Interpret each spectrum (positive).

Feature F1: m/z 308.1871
{"x": [85.029,147.081,165.092,249.114,123.046,308.190,306.208,251.108,119.087,95.086,105.071,144.102,131.085,95.049,133.101,91.056,123.080,105.034,156.076,79.054,145.102,163.113,148.083,147.117,261.104,262.183,107.084,288.195], "intensity": [999,781,387,249,203,172,138,112,110,101,94,93,85,83,83,83,81,81,81,78,74,74,73,66,59,58,58,56], "assignment": ["C4H5O2+","C10H11O+","C10H13O2+","C14H17O4+","C7H7O2+","","","","C9H11+","C7H11+","C8H9+","C7H14NO2+","C10H11+","C6H7O+","C10H13+","","C8H11O+","C7H5O+","","C6H7+","C11H13+","C11H15O+","","C11H15+","","C16H24NO2+","",""]}
Best ion formula, uncertain: C17H26NO4+. RT = 4.0 min

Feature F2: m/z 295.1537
{"x": [295.154,149.060,149.096,276.199,105.036,135.079,161.097,119.086,133.102,105.071,107.084,93.070,137.095,109.066,95.050,151.110,131.087,165.125,125.060,165.093,135.116,123.080,97.066,95.086,125.096,175.112,207.125,293.175], "intensity": [999,392,261,247,199,198,172,170,158,153,150,147,146,141,136,135,117,114,111,110,109,100,99,98,96,92,90,88], "assignment": ["C16H23O5+ precursor","C9H9O2+","C10H13O+","","","C9H11O+","C11H13O+","C9H11+","C10H13+","C8H9+","","C7H9+","C9H13O+","C7H9O+","C6H7O+","","C10H11+","","C7H9O2+","C10H13O2+","","C8H11O+","C6H9O+","C7H11+","C8H13O+","C12H15O+","C9H19O5+",""]}
Best ion formula, uncertain: C16H23O5+. RT = 4.0 min

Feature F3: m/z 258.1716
{"x": [155.108,109.101,95.086,137.097,154.123,86.059,127.114,119.084,87.044,93.071,111.081,99.077,91.054,104.070,123.120,156.114,71.050,107.083,113.063,117.071,105.037,99.043,83.051,101.060,132.079,223.132,87.080,121.066], "intensity": [999,438,433,279,209,196,165,159,144,99,96,83,74,74,72,67,67,66,64,63,62,61,60,55,53,51,47,47], "assignment": ["C9H15O2+","C8H13+","C7H11+","C9H13O+","C9H16NO+","C4H8NO+","","C9H11+","C4H7O2+","C7H9+","C7H11O+","","C7H7+","C4H10NO2+","","","C4H7O+","","","C9H9+","","C5H7O2+","","C5H9O2+","","C13H19O3+","C5H11O+","C8H9O+"]}
C13H24NO4+; most likely C13H23NO4 as [M+H]+. No structure assigned. RT = 3.9 min

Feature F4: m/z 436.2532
{"x": [253.159,297.222,157.065,315.234,159.081,279.214,254.162,122.027,419.227,159.118,285.131,145.102,139.076,125.096,157.102,133.102,197.095,253.194,130.050,121.102,255.173,251.142,120.082,147.117,81.070,95.087,198.104,433.224], "intensity": [999,368,318,298,289,255,227,195,189,172,169,159,128,128,126,123,122,120,115,108,107,98,97,97,94,92,89,86], "assignment": ["C18H21O+","C21H29O+","C11H9O+","","C11H11O+","","","C3H8NO2S+","C24H35O4S+","C12H15+","","C11H13+","C8H11O2+","C8H13O+","C12H13+","C10H13+","C14H13O+","C19H25+","C5H8NO3+","C9H13+","C18H23O+","","C8H10N+","C11H15+","C6H9+","C7H11+","",""]}
C24H38NO4S+; most likely C24H37NO4S as [M+H]+. No structure assigned. This scan alone may not settle the call. RT = 4.1 min.
Structure candidates for C24H37NO4S [M+H]+, most likely first: CC(=O)C1C(SCC(N)C(=O)O)CC2C3CC=C4CC(O)CCC4(C)C3CCC21C, p=39%; not listed, p=61%

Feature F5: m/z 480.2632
{"x": [335.239,107.050,410.272,353.250,428.282,283.169,189.129,159.117,145.101,158.083,107.086,211.149,227.140,131.087,157.101,213.165,336.243,147.082,209.132,199.149,126.024,257.194,187.149,215.145,147.118,175.110,165.092,119.086], "intensity": [999,847,438,369,324,311,284,259,258,254,252,250,245,242,239,217,216,190,181,177,175,168,165,163,162,161,157,155], "assignment": ["C24H31O+","C7H7O+","","C24H33O2+","","C19H23O2+","C13H17O+","C12H15+","C11H13+","C7H12NO3+","C8H11+","C16H19+","","C10H11+","C12H13+","C16H21+","","C10H11O+","C16H17+","C15H19+","","","C14H19+","C15H19O+","C11H15+","","C10H13O2+","C9H11+"]}
Best ion formula, uncertain: C25H38NO8+. This scan alone may not settle the call. RT = 4.1 min

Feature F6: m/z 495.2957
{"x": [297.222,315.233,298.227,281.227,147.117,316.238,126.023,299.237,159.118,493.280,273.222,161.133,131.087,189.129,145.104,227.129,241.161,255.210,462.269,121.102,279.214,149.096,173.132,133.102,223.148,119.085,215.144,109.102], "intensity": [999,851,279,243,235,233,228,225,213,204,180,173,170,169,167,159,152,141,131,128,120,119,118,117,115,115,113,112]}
Neutral losses: C6H12O6 to 315.233. Low-mass fragments fit 161.133 C12H17+, 133.102 C10H13+, 121.102 C9H13+, 109.102 C8H13+. Formula: undetermined. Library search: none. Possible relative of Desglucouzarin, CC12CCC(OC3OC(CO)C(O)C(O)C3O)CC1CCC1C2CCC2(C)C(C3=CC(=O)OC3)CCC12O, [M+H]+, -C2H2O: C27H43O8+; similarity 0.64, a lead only. RT = 4.3 min

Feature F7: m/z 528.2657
{"x": [126.023,297.223,331.208,135.081,349.218,315.233,223.149,208.065,209.132,159.118,478.264,213.165,335.238,353.250,241.160,332.209,267.174,137.060,474.234,145.103,496.275,147.118,225.163,287.202,227.145,333.220,350.220,157.102], "intensity": [999,695,674,634,541,307,298,286,255,251,250,234,232,221,219,205,203,194,192,190,190,186,170,166,162,161,160,159], "assignment": ["C2H8NO3S+","","","C9H11O+","","","C17H19+","C7H14NO4S+","C16H17+","C12H15+","","C16H21+","C24H31O+","","C17H21O+","","C19H23O+","C8H9O2+","C26H36NO5S+","C11H13+","","C11H15+","C17H21+","","","C24H29O+","","C12H13+"]}
C26H42NO8S+; most likely C26H41NO8S as [M+H]+. No structure assigned. RT = 3.9 min

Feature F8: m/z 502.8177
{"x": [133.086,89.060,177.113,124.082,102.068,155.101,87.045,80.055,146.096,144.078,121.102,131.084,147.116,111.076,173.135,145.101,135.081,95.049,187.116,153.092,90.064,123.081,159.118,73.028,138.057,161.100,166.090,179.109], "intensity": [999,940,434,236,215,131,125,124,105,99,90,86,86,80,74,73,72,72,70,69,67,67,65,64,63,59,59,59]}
Low-mass fragments fit 159.118 C12H15+, 121.102 C9H13+, 89.060 C4H9O2+, 87.045 C4H7O2+, 73.028 C3H5O2+. Often a marker: 89.060 (polyethylene glycol unit); isomers are possible. Formula: undetermined. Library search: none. RT = 3.9 min

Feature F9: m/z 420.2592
{"x": [299.239,281.228,403.231,147.118,161.133,215.180,255.212,300.241,145.101,282.230,187.149,122.027,159.118,199.149,283.243,191.144,175.150,111.080,107.086,135.116,149.134,121.101,225.165,109.102,95.086,185.134,93.070,105.071], "intensity": [999,584,258,253,222,215,207,183,179,176,175,168,155,154,149,139,137,137,133,133,131,122,113,109,108,107,101,100], "assignment": ["","","C24H35O3S+","C11H15+","C12H17+","C16H23+","C19H27+","","C11H13+","","C14H19+","C3H8NO2S+","C12H15+","C15H19+","C21H31+","C13H19O+","C13H19+","C7H11O+","C8H11+","C10H15+","C11H17+","C9H13+","C17H21+","C8H13+","C7H11+","C14H17+","C7H9+","C8H9+"]}
C24H38NO3S+; most likely C24H37NO3S as [M+H]+. No structure assigned. RT = 4.0 min

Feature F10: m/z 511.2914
{"x": [299.238,126.023,333.223,281.228,159.118,300.242,255.212,462.269,317.250,337.254,209.134,355.265,199.149,480.279,282.231,161.133,185.133,175.150,147.117,351.233,476.249,133.102,173.133,171.118,225.164,149.134,273.221,208.064], "intensity": [999,591,487,428,328,292,241,240,213,209,205,186,164,151,143,141,131,125,117,116,113,111,108,107,104,103,100,99], "assignment": ["C21H31O+","","C24H29O+","C21H29+","C12H15+","","C19H27+","","C21H33O2+","C24H33O+","C16H17+","C24H35O2+","C15H19+","","","C12H17+","C14H17+","C13H19+","C11H15+","C24H31O2+","","C10H13+","C13H17+","C13H15+","C17H21+","C11H17+","C19H29O+",""]}
Best ion formula, uncertain: C27H43O9+. RT = 4.2 min

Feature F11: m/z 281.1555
{"x": [211.077,197.061,225.092,183.081,199.076,165.070,207.081,212.080,281.155,107.050,213.091,193.066,159.081,195.081,181.067,153.071,135.081,239.110,221.097,210.071,177.091,107.085,195.100,155.088,224.086,131.087,109.101,145.102], "intensity": [999,342,212,156,134,118,104,92,89,82,73,73,66,58,56,52,51,51,48,48,46,45,43,42,40,39,38,36], "assignment": ["C14H11O2+","C13H9O2+","C15H13O2+","C13H11O+","C13H11O2+","C13H9+","C15H11O+","","C19H21O2+ precursor","C7H7O+","C14H13O2+","C14H9O+","C11H11O+","C14H11O+","","C12H9+","C9H11O+","","C16H13O+","","C11H13O2+","C8H11+","","","","","",""]}
C19H21O2+; most likely C19H20O2 as [M+H]+. No structure assigned. RT = 4.3 min.
Structure candidates for C19H20O2 [M+H]+, most likely first: Oc1ccc2cc1-c1cc(ccc1O)CCCC=CCC2 (in silico), p=7%; Oc1ccc2cc1Oc1ccc(cc1)CCCC=CCC2, p=4%; not listed, p=89%

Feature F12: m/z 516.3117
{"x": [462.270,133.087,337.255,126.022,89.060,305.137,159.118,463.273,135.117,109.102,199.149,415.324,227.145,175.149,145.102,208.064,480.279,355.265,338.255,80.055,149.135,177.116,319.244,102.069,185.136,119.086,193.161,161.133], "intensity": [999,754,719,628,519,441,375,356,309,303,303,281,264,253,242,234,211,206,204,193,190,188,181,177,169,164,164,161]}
Low-mass fragments fit 161.133 C12H17+, 159.118 C12H15+, 145.102 C11H13+, 119.086 C9H11+, 109.102 C8H13+, 89.060 C4H9O2+. Often a marker: 89.060 (polyethylene glycol unit); isomers are possible. Formula: undetermined. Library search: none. RT = 4.0 min

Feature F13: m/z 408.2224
{"x": [269.192,241.196,159.117,251.181,131.086,105.070,145.102,173.134,157.104,133.101,107.086,147.119,95.087,287.202,270.195,109.103,185.134,163.113,173.096,175.112,125.096,119.085,123.078,135.117,93.069,149.097,161.098,97.064], "intensity": [999,559,506,409,356,310,300,294,266,250,225,220,214,193,189,188,183,165,159,158,150,147,147,143,141,136,134,133], "assignment": ["","C18H25+","C12H15+","C19H23+","C10H11+","C8H9+","C11H13+","C13H17+","C9H17S+","C10H13+","C8H11+","C11H15+","C7H11+","","","C8H13+","C14H17+","C11H15O+","C12H13O+","C12H15O+","C8H13O+","C9H11+","","C10H15+","C7H9+","C10H13O+","C11H13O+","C6H9O+"]}
Best ion formula, uncertain: C22H34NO4S+. RT = 4.0 min

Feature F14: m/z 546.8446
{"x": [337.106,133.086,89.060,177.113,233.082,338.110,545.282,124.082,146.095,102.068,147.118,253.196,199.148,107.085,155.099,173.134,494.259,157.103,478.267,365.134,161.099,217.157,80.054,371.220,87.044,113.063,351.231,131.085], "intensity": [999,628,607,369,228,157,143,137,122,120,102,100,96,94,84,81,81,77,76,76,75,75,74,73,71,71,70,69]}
Low-mass fragments fit 89.060 C4H9O2+, 87.044 C4H7O2+. Often a marker: 89.060 (polyethylene glycol unit); isomers are possible. Formula: undetermined. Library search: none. RT = 4.0 min

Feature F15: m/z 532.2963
{"x": [126.022,335.238,478.264,353.249,460.254,208.065,496.275,161.134,336.241,135.081,479.265,211.150,461.258,199.149,333.222,354.253,351.234,317.229,159.118,307.246,145.102,227.143,209.134,173.134,332.209,253.195,497.277,147.118], "intensity": [999,747,518,491,392,320,262,210,198,185,164,164,163,148,145,145,142,141,136,127,124,123,123,118,118,117,111,108], "assignment": ["C2H8NO3S+","","C26H40NO5S+","","C26H38NO4S+","C7H14NO4S+","C26H42NO6S+","C12H17+","","C9H11O+","","","","C15H19+","C24H29O+","","","","C12H15+","","C11H13+","C16H19O+","C16H17+","C13H17+","C16H30NO6+","C19H25+","","C11H15+"]}
Best ion formula, uncertain: C26H46NO8S+. RT = 3.9 min

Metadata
Source: Homo sapiens
MS platform: maXis
Preparation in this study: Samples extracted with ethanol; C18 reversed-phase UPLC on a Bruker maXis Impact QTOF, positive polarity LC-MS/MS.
Clinical group: healthy late preterm infant
Material: feces
Method: C18 RP-UPLC maXis Impact positive mode
